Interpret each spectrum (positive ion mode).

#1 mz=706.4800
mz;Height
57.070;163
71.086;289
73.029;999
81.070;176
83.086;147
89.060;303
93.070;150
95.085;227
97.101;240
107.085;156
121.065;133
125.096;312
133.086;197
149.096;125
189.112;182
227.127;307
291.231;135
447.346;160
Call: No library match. No confident formula. Small ions: 107.085 C8H11+, 97.101 C7H13+, 95.085 C7H11+, 93.070 C7H9+, 89.060 C4H9O2+, 83.086 C6H11+, 81.070 C6H9+, 73.029 C3H5O2+, 71.086 C5H11+, 57.070 C4H9+. Possible markers: 89.060 (polyethylene glycol unit). Elutes at 5.5 min.

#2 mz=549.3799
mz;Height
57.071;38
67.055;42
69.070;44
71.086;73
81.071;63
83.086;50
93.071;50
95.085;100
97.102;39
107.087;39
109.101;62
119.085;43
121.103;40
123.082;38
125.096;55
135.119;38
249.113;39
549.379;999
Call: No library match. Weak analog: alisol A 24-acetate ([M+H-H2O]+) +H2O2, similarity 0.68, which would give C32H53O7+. No confident formula. Small ions: 119.085 C9H11+, 109.101 C8H13+, 107.087 C8H11+, 97.102 C7H13+, 95.085 C7H11+, 93.071 C7H9+, 83.086 C6H11+, 81.071 C6H9+, 71.086 C5H11+, 69.070 C5H9+, 67.055 C5H7+, 57.071 C4H9+. Elutes at 5.5 min.

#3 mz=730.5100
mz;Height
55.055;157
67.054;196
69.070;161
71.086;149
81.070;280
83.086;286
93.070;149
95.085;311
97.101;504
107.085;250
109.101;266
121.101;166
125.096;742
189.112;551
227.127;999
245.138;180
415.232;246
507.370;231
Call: Ion formula probably C39H72NO11+. Elutes at 5.5 min.
Peaks:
- 55.055: C4H7+
- 67.054: C5H7+
- 69.070: C5H9+
- 71.086: C5H11+
- 81.070: C6H9+
- 83.086: C6H11+
- 93.070: C7H9+
- 95.085: C7H11+
- 97.101: C7H13+
- 107.085: C8H11+
- 109.101: C8H13+
- 121.101: C9H13+
- 189.112: C9H17O4+
- 227.127: C12H19O4+
- 245.138: C12H21O5+
- 415.232: C21H35O8+
- 507.370: C30H51O6+

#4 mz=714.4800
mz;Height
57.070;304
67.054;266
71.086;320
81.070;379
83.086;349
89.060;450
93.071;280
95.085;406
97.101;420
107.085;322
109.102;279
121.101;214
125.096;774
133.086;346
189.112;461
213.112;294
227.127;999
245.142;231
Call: Ion formula probably C38H68NO11+. (p = 0.55). Elutes at 5.5 min.
Peaks:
- 57.070: C4H9+
- 67.054: C5H7+
- 71.086: C5H11+
- 81.070: C6H9+
- 83.086: C6H11+
- 93.071: C7H9+
- 95.085: C7H11+
- 97.101: C7H13+
- 107.085: C8H11+
- 121.101: C9H13+
- 189.112: C9H17O4+
- 213.112: C11H17O4+
- 227.127: C12H19O4+
- 245.142: C15H19NO2+•

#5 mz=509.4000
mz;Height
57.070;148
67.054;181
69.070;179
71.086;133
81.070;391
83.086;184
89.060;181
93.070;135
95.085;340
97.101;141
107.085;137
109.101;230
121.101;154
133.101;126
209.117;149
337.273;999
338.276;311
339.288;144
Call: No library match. No confident formula. Small ions: 133.101 C10H13+, 121.101 C9H13+, 109.101 C8H13+, 107.085 C8H11+, 97.101 C7H13+, 95.085 C7H11+, 93.070 C7H9+, 89.060 C4H9O2+, 83.086 C6H11+, 81.070 C6H9+, 71.086 C5H11+, 69.070 C5H9+, 67.054 C5H7+, 57.070 C4H9+. Possible markers: 89.060 (polyethylene glycol unit). Elutes at 5.5 min.

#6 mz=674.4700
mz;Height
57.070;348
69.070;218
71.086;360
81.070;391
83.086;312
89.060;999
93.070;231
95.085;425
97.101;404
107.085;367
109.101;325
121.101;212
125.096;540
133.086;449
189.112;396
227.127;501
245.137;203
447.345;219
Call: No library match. Tentative formulas, best first: C36H69NO8P+ 0.13. Small ions: 121.101 C9H13+, 109.101 C8H13+, 107.085 C8H11+, 97.101 C7H13+, 95.085 C7H11+, 93.070 C7H9+, 89.060 C4H9O2+, 83.086 C6H11+, 81.070 C6H9+, 71.086 C5H11+, 69.070 C5H9+, 57.070 C4H9+. Possible markers: 89.060 (polyethylene glycol unit). Elutes at 5.5 min.

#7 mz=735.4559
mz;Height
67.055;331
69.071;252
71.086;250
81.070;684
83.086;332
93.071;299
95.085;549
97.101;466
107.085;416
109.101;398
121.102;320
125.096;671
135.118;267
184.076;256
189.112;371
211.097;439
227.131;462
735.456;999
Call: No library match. No confident formula. Small ions: 109.101 C8H13+, 107.085 C8H11+, 97.101 C7H13+, 95.085 C7H11+, 93.071 C7H9+, 83.086 C6H11+, 81.070 C6H9+, 71.086 C5H11+, 69.071 C5H9+, 67.055 C5H7+. Elutes at 5.5 min.

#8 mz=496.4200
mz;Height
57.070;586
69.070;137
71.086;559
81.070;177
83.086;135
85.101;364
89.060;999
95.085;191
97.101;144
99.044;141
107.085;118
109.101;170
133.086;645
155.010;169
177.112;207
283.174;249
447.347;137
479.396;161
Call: [M+NH4]+ of C26H54O7; a weak lead is 3,6,9,12,15,18-Hexaoxadotriacontan-1-ol, CCCCCCCCCCCCCCOCCOCCOCCOCCOCCOCCO or something close to it. Likely class: Organooxygen compounds. (p = 0.64). Elutes at 5.5 min.
Ranked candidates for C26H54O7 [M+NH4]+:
- 3,6,9,12,15,18-Hexaoxadotriacontan-1-ol, CCCCCCCCCCCCCCOCCOCCOCCOCCOCCOCCO (0.64)
- something else (0.36)
Peaks:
- 57.070: C4H9+
- 69.070: C5H9+
- 71.086: C5H11+
- 81.070: C6H9+
- 83.086: C6H11+
- 85.101: C6H13+
- 95.085: C7H11+
- 97.101: C7H13+
- 99.044: C5H7O2+
- 107.085: C8H11+
- 109.101: C8H13+
- 283.174: C12H27O7+
- 479.396: C26H55O7+

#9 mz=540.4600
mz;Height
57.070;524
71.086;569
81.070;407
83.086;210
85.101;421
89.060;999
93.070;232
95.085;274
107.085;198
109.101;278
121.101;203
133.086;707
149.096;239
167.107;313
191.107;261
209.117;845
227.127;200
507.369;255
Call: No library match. No confident formula. Small ions: 121.101 C9H13+, 109.101 C8H13+, 107.085 C8H11+, 95.085 C7H11+, 93.070 C7H9+, 89.060 C4H9O2+, 85.101 C6H13+, 83.086 C6H11+, 81.070 C6H9+, 71.086 C5H11+, 57.070 C4H9+. Possible markers: 89.060 (polyethylene glycol unit). Elutes at 5.5 min.

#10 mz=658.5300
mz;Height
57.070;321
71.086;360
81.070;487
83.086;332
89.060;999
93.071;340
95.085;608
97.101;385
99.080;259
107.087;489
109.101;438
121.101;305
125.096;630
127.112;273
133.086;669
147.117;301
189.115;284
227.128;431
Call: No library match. No confident formula. Small ions: 147.117 C11H15+, 121.101 C9H13+, 109.101 C8H13+, 107.087 C8H11+, 97.101 C7H13+, 95.085 C7H11+, 93.071 C7H9+, 89.060 C4H9O2+, 83.086 C6H11+, 81.070 C6H9+, 71.086 C5H11+, 57.070 C4H9+. Possible markers: 89.060 (polyethylene glycol unit). Elutes at 5.5 min.

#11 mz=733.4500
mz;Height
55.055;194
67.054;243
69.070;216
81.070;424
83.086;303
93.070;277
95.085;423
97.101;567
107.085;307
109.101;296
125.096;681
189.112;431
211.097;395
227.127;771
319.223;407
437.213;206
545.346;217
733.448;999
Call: Ion formula probably C39H66NaO11+. Elutes at 5.5 min.
Peaks:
- 55.055: C4H7+
- 67.054: C5H7+
- 69.070: C5H9+
- 81.070: C6H9+
- 83.086: C6H11+
- 93.070: C7H9+
- 95.085: C7H11+
- 97.101: C7H13+
- 107.085: C8H11+
- 109.101: C8H13+
- 189.112: C9H17O4+
- 211.097: C11H15O4+
- 227.127: C12H19O4+
- 319.223: C18H32NaO3+
- 437.213: C21H34NaO8+
- 733.448: C39H66NaO11+ (precursor)

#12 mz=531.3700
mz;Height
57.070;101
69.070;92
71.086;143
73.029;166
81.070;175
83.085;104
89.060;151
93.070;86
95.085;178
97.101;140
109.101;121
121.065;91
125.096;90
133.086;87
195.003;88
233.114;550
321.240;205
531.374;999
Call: Ion formula probably C28H52NO8+. The selected precursor is its M+1 isotope peak. (p = 0.66). Elutes at 5.5 min.

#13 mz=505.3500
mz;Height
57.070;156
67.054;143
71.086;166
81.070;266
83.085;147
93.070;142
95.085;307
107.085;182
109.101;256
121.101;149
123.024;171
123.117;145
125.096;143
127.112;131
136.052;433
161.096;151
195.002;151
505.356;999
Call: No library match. No confident formula. Small ions: 123.117 C9H15+, 121.101 C9H13+, 109.101 C8H13+, 107.085 C8H11+, 95.085 C7H11+, 93.070 C7H9+, 83.085 C6H11+, 81.070 C6H9+, 71.086 C5H11+, 67.054 C5H7+, 57.070 C4H9+. Elutes at 5.5 min.

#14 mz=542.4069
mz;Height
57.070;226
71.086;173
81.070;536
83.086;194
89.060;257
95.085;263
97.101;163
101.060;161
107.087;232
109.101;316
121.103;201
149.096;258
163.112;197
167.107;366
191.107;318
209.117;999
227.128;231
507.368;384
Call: Ion formula probably C30H56NO7+. The call may need more than this one scan. (p = 0.67). Elutes at 5.5 min.
Ranked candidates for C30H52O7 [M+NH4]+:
- C=C(C)C(=O)OCCOCCOCCOCCOC(=O)CCCCCCCC=CCC=CCCCCC (in silico) (0.13)
- something else (0.87)
Peaks:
- 57.070: C4H9+
- 71.086: C5H11+
- 81.070: C6H9+
- 83.086: C6H11+
- 95.085: C7H11+
- 97.101: C7H13+
- 101.060: C5H9O2+
- 107.087: C8H11+
- 109.101: C8H13+
- 149.096: C10H13O+
- 163.112: C11H15O+
- 167.107: C10H15O2+
- 191.107: C12H15O2+
- 209.117: C12H17O3+
- 227.128: C12H19O4+
- 507.368: C30H51O6+

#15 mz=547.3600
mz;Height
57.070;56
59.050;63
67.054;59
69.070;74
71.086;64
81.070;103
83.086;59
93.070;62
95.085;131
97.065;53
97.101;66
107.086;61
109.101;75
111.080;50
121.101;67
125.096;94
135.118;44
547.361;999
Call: Ion C30H52NaO7+, likely [M+Na]+ of C30H52O7; structure open. (p = 0.75). Elutes at 5.5 min.
Peaks:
- 57.070: C4H9+
- 59.050: C3H7O+
- 67.054: C5H7+
- 69.070: C5H9+
- 71.086: C5H11+
- 81.070: C6H9+
- 83.086: C6H11+
- 93.070: C7H9+
- 95.085: C7H11+
- 97.065: C6H9O+
- 97.101: C7H13+
- 107.086: C8H11+
- 109.101: C8H13+
- 111.080: C7H11O+
- 121.101: C9H13+
- 547.361: C30H52NaO7+ (precursor)

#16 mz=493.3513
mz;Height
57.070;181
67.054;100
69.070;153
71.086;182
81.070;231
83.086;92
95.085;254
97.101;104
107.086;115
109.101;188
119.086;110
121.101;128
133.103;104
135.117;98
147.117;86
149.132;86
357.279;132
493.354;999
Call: Ion formula probably C29H49O6+. (p = 0.57). Elutes at 5.5 min.
Peaks:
- 57.070: C4H9+
- 67.054: C5H7+
- 69.070: C5H9+
- 71.086: C5H11+
- 81.070: C6H9+
- 83.086: C6H11+
- 95.085: C7H11+
- 97.101: C7H13+
- 107.086: C8H11+
- 109.101: C8H13+
- 119.086: C9H11+
- 121.101: C9H13+
- 135.117: C10H15+
- 147.117: C11H15+
- 149.132: C11H17+
- 357.279: C24H37O2+
- 493.354: C29H49O6+ (precursor)

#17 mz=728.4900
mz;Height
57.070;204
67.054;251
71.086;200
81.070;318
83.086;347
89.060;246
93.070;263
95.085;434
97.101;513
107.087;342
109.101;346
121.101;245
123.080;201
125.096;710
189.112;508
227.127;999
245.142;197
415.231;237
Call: Ion formula probably C39H70NO11+. Elutes at 5.5 min.
Peaks:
- 57.070: C4H9+
- 67.054: C5H7+
- 71.086: C5H11+
- 81.070: C6H9+
- 83.086: C6H11+
- 93.070: C7H9+
- 95.085: C7H11+
- 97.101: C7H13+
- 109.101: C8H13+
- 121.101: C9H13+
- 189.112: C9H17O4+
- 227.127: C12H19O4+
- 245.142: C15H19NO2+•
- 415.231: C21H35O8+

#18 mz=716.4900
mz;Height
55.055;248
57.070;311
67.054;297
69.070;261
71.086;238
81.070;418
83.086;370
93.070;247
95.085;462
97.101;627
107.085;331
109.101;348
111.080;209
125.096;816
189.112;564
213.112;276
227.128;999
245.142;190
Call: Ion C38H70NO11+, likely [M+NH4]+ of C38H66O11; structure open. A better scan would help confirm this. (p = 0.80). Elutes at 5.5 min.
Peaks:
- 55.055: C4H7+
- 57.070: C4H9+
- 67.054: C5H7+
- 69.070: C5H9+
- 71.086: C5H11+
- 81.070: C6H9+
- 83.086: C6H11+
- 93.070: C7H9+
- 95.085: C7H11+
- 97.101: C7H13+
- 107.085: C8H11+
- 109.101: C8H13+
- 111.080: C7H11O+
- 189.112: C9H17O4+
- 213.112: C11H17O4+
- 227.128: C12H19O4+
- 245.142: C15H19NO2+•

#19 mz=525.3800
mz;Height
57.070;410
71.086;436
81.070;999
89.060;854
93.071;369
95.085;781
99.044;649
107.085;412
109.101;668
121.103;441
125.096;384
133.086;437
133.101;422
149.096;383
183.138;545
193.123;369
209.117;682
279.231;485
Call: Ion formula probably C30H53O7+. A better scan would help confirm this. (p = 0.57). Elutes at 5.5 min.
Peaks:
- 57.070: C4H9+
- 71.086: C5H11+
- 81.070: C6H9+
- 93.071: C7H9+
- 95.085: C7H11+
- 99.044: C5H7O2+
- 107.085: C8H11+
- 109.101: C8H13+
- 133.101: C10H13+
- 149.096: C10H13O+
- 183.138: C11H19O2+
- 193.123: C12H17O2+
- 209.117: C12H17O3+
- 279.231: C18H31O2+

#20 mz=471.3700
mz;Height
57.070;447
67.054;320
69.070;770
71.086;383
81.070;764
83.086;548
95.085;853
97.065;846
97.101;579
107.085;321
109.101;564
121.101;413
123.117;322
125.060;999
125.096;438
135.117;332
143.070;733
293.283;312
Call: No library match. Tentative formulas, best first: C27H51O6+ 0.37. Small ions: 135.117 C10H15+, 123.117 C9H15+, 121.101 C9H13+, 109.101 C8H13+, 107.085 C8H11+, 97.101 C7H13+, 95.085 C7H11+, 83.086 C6H11+, 81.070 C6H9+, 71.086 C5H11+, 69.070 C5H9+, 67.054 C5H7+, 57.070 C4H9+. Elutes at 5.5 min.

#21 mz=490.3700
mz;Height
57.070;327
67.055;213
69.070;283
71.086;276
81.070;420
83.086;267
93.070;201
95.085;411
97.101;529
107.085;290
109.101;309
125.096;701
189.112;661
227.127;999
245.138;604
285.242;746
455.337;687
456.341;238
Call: Ion formula probably C26H52NO7+. Elutes at 5.6 min.
Peaks:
- 57.070: C4H9+
- 67.055: C5H7+
- 69.070: C5H9+
- 71.086: C5H11+
- 81.070: C6H9+
- 83.086: C6H11+
- 93.070: C7H9+
- 95.085: C7H11+
- 97.101: C7H13+
- 107.085: C8H11+
- 109.101: C8H13+
- 189.112: C9H17O4+
- 227.127: C12H19O4+
- 245.138: C12H21O5+
- 285.242: C17H33O3+
- 455.337: C26H47O6+

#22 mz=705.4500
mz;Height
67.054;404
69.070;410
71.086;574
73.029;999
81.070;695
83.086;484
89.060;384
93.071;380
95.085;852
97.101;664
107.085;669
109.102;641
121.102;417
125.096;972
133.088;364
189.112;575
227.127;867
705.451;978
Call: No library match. No confident formula. Small ions: 109.102 C8H13+, 107.085 C8H11+, 97.101 C7H13+, 95.085 C7H11+, 93.071 C7H9+, 89.060 C4H9O2+, 83.086 C6H11+, 81.070 C6H9+, 73.029 C3H5O2+, 71.086 C5H11+, 69.070 C5H9+, 67.054 C5H7+. Possible markers: 89.060 (polyethylene glycol unit). Elutes at 5.6 min.

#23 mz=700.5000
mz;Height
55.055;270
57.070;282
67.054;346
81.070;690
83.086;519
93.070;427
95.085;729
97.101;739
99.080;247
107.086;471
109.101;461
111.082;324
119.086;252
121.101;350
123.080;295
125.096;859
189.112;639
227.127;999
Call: Ion formula probably C38H70NO10+. (p = 0.67). Elutes at 5.6 min.
Peaks:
- 55.055: C4H7+
- 57.070: C4H9+
- 67.054: C5H7+
- 81.070: C6H9+
- 83.086: C6H11+
- 93.070: C7H9+
- 95.085: C7H11+
- 97.101: C7H13+
- 99.080: C6H11O+
- 107.086: C8H11+
- 109.101: C8H13+
- 111.082: C7H11O+
- 119.086: C9H11+
- 121.101: C9H13+
- 189.112: C9H17O4+
- 227.127: C12H19O4+

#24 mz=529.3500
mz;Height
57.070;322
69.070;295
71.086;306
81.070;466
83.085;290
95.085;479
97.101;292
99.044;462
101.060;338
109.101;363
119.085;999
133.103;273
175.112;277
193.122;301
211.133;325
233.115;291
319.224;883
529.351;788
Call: Ion C30H50NaO6+, likely [M+Na]+ of C30H50O6; structure open. (p = 0.77). Elutes at 5.6 min.
Peaks:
- 57.070: C4H9+
- 69.070: C5H9+
- 71.086: C5H11+
- 81.070: C6H9+
- 83.085: C6H11+
- 95.085: C7H11+
- 97.101: C7H13+
- 99.044: C5H7O2+
- 101.060: C5H9O2+
- 109.101: C8H13+
- 119.085: C9H11+
- 175.112: C12H15O+
- 193.122: C12H17O2+
- 211.133: C12H19O3+
- 233.115: C12H18NaO3+
- 319.224: C18H32NaO3+
- 529.351: C30H50NaO6+ (precursor)

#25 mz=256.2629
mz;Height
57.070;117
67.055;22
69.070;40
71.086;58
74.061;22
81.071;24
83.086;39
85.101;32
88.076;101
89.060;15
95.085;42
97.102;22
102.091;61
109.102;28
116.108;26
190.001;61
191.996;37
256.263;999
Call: [M+H]+ of C16H33NO; a weak lead is Palmitamide, CCCCCCCCCCCCCCCC(N)=O or something close to it. Likely class: Fatty Acyls. (p = 0.56). Elutes at 5.6 min.
Ranked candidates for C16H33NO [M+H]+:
- Palmitamide, CCCCCCCCCCCCCCCC(N)=O (0.56)
- something else (0.44)
Peaks:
- 57.070: C4H9+
- 67.055: C5H7+
- 69.070: C5H9+
- 71.086: C5H11+
- 74.061: C3H8NO+
- 81.071: C6H9+
- 83.086: C6H11+
- 85.101: C6H13+
- 88.076: C4H10NO+
- 95.085: C7H11+
- 97.102: C7H13+
- 102.091: C5H12NO+
- 109.102: C8H13+
- 116.108: C6H14NO+
- 256.263: C16H34NO+ (precursor)

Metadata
Source: Homo sapiens
Instrument: Q Exactive
Preparation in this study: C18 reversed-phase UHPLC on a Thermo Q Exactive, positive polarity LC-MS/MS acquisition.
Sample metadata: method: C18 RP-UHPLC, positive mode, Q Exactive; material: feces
Title: ONR HumanStudy
Tags: Sleep
